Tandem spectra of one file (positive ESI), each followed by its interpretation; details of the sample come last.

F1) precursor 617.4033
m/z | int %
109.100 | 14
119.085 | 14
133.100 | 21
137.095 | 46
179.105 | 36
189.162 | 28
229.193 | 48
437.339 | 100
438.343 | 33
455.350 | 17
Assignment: Ion formula probably C36H57O8+. Observed at 8.6 min.
Fragment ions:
  m/z 109.100 C8H13+
  m/z 119.085 C9H11+
  m/z 133.100 C10H13+
  m/z 137.095 C9H13O+
  m/z 179.105 C11H15O2+
  m/z 189.162 C14H21+
  m/z 229.193 C17H25+
  m/z 437.339 C30H45O2+ (loss of C6H12O6)
  m/z 455.350 C30H47O3+ (loss of C6H10O5)

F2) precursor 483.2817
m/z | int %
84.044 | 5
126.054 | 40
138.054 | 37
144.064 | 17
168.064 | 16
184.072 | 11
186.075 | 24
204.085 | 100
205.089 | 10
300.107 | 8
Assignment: Fragments with one fitting formula: 144.064 C6H10NO3+, 84.044 C4H6NO+. Formula: undetermined. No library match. Observed at 8.6 min.

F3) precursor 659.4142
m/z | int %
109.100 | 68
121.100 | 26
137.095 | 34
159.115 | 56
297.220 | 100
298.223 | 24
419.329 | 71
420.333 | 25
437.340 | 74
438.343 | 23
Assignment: Ion formula probably C38H59O9+. Observed at 8.6 min.
Fragment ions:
  m/z 109.100 C8H13+
  m/z 121.100 C9H13+
  m/z 137.095 C9H13O+
  m/z 159.115 C12H15+
  m/z 297.220 C21H29O+
  m/z 419.329 C30H43O+
  m/z 437.340 C30H45O2+

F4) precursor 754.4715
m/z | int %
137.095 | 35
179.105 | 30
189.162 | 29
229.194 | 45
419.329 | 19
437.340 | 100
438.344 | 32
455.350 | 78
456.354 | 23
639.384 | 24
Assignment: Tentatively CC(=O)OC(C=C(C)C(O)CC1C(C)=CCC(=O)C1(C)C)CC=C(C)CCC1C(C)(OC(C)=O)CCC(OC2OC(CO)C(O)C(O)C2O)C1(C)C or a related isomer (C40H64O12, [M+NH4]+). Class: Prenol lipids. Observed at 8.6 min.
Possible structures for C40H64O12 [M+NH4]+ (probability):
  CC(=O)OC(C=C(C)C(O)CC1C(C)=CCC(=O)C1(C)C)CC=C(C)CCC1C(C)(OC(C)=O)CCC(OC2OC(CO)C(O)C(O)C2O)C1(C)C 0.19
  pouoside B, CC(=O)OC(CC1C(C)=CCC(=O)C1(C)C)C(C)=CC(O)CC=C(C)CCC1C(C)(OC(C)=O)CCC(OC2OC(CO)C(O)C(O)C2O)C1(C)C 0.06
  something else 0.75
Fragment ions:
  m/z 137.095 C9H13O+
  m/z 179.105 C11H15O2+
  m/z 189.162 C14H21+
  m/z 229.194 C17H25+
  m/z 437.340 C30H45O2+
  m/z 455.350 C30H47O3+
  m/z 639.384 C38H55O8+ (loss of C2H13NO4)

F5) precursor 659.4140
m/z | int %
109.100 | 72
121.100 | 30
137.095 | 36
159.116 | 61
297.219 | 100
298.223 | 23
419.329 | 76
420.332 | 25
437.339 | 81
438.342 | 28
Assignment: Ion formula probably C38H59O9+. Observed at 8.6 min.
Fragment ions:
  m/z 109.100 C8H13+
  m/z 121.100 C9H13+
  m/z 137.095 C9H13O+
  m/z 159.116 C12H15+
  m/z 297.219 C21H29O+
  m/z 419.329 C30H43O+
  m/z 437.339 C30H45O2+

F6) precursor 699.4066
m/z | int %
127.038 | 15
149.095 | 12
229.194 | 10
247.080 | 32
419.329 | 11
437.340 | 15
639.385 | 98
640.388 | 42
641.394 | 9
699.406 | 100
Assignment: Mass differences fit C2H4O2 to 639.385. Formula: undetermined. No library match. Observed at 8.6 min.

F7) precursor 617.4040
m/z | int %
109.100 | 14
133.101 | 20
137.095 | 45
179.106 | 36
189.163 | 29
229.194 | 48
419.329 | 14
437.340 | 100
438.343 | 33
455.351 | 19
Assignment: Ion formula probably C36H57O8+. Observed at 8.6 min.
Fragment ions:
  m/z 109.100 C8H13+
  m/z 133.101 C10H13+
  m/z 137.095 C9H13O+
  m/z 179.106 C11H15O2+
  m/z 189.163 C14H21+
  m/z 229.194 C17H25+
  m/z 419.329 C30H43O+ (loss of C6H14O7)
  m/z 437.340 C30H45O2+ (loss of C6H12O6)
  m/z 455.351 C30H47O3+ (loss of C6H10O5)

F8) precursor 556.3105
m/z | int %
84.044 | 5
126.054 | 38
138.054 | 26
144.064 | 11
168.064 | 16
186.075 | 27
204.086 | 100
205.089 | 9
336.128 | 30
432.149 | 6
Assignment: Ion formula probably C28H46NO10+. Observed at 8.6 min.
Fragment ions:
  m/z 84.044 C4H6NO+
  m/z 126.054 C6H8NO2+
  m/z 138.054 C7H8NO2+
  m/z 144.064 C6H10NO3+
  m/z 168.064 C8H10NO3+
  m/z 186.075 C8H12NO4+
  m/z 204.086 C8H14NO5+
  m/z 336.128 C13H22NO9+

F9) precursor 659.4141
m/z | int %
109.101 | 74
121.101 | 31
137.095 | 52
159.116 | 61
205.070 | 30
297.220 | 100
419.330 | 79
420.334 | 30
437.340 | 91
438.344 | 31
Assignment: Ion formula probably C38H59O9+. Observed at 8.6 min.
Fragment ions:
  m/z 109.101 C8H13+
  m/z 121.101 C9H13+
  m/z 137.095 C9H13O+
  m/z 159.116 C12H15+
  m/z 205.070 C8H13O6+
  m/z 297.220 C21H29O+
  m/z 419.330 C30H43O+
  m/z 437.340 C30H45O2+

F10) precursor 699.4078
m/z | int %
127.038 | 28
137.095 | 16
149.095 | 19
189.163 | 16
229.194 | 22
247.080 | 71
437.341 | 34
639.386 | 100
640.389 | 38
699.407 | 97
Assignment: Mass differences fit C2H4O2 to 639.386. Ranked ion formulas (unconfirmed): C38H60NaO10+ 0.10. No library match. Observed at 8.6 min.

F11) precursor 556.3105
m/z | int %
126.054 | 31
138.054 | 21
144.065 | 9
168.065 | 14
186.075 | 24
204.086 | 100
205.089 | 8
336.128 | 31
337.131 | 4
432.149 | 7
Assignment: Ion formula probably C28H46NO10+. Observed at 8.6 min.
Fragment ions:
  m/z 126.054 C6H8NO2+
  m/z 138.054 C7H8NO2+
  m/z 144.065 C6H10NO3+
  m/z 168.065 C8H10NO3+
  m/z 186.075 C8H12NO4+
  m/z 204.086 C8H14NO5+
  m/z 336.128 C13H22NO9+

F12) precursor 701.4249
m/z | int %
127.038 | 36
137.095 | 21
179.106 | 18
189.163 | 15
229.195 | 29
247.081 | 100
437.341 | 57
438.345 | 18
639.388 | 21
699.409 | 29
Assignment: Likely formula C40H60O10 ([M+H]+, ion C40H61O10+). Observed at 8.7 min.
Fragment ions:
  m/z 127.038 C6H7O3+
  m/z 137.095 C9H13O+
  m/z 179.106 C11H15O2+
  m/z 189.163 C14H21+
  m/z 229.195 C17H25+
  m/z 247.081 C10H15O7+
  m/z 437.341 C30H45O2+
  m/z 639.388 C38H55O8+ (loss of C2H6O2)

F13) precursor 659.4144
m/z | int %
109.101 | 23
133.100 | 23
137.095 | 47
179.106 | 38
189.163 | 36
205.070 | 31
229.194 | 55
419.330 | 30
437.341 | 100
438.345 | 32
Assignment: Likely formula C38H58O9 ([M+H]+, ion C38H59O9+). Observed at 8.7 min.
Fragment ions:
  m/z 109.101 C8H13+
  m/z 133.100 C10H13+
  m/z 137.095 C9H13O+
  m/z 179.106 C11H15O2+
  m/z 189.163 C14H21+
  m/z 205.070 C8H13O6+
  m/z 229.194 C17H25+
  m/z 419.330 C30H43O+
  m/z 437.341 C30H45O2+

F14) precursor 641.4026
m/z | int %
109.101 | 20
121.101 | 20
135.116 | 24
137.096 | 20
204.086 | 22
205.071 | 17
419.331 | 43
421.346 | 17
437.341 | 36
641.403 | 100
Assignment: Ion formula probably C38H57O8+. Observed at 8.7 min.
Fragment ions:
  m/z 109.101 C8H13+
  m/z 121.101 C9H13+
  m/z 135.116 C10H15+
  m/z 137.096 C9H13O+
  m/z 205.071 C8H13O6+
  m/z 419.331 C30H43O+
  m/z 421.346 C30H45O+
  m/z 437.341 C30H45O2+
  m/z 641.403 C38H57O8+ precursor

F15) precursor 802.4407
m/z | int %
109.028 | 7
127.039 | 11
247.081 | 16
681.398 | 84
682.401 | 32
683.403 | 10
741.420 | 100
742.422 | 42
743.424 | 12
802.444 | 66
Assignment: Likely formula C42H66O13 ([M+Na]+, ion C42H66NaO13+). The selected precursor is its M+1 isotope peak. Observed at 8.7 min.

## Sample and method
Source: Melophlus (sponge)
Method: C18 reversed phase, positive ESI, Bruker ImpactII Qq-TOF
Setting: Guam
Material: frozen sponge tissue
Extract: dichloromethane-methanol (1:1)
Study: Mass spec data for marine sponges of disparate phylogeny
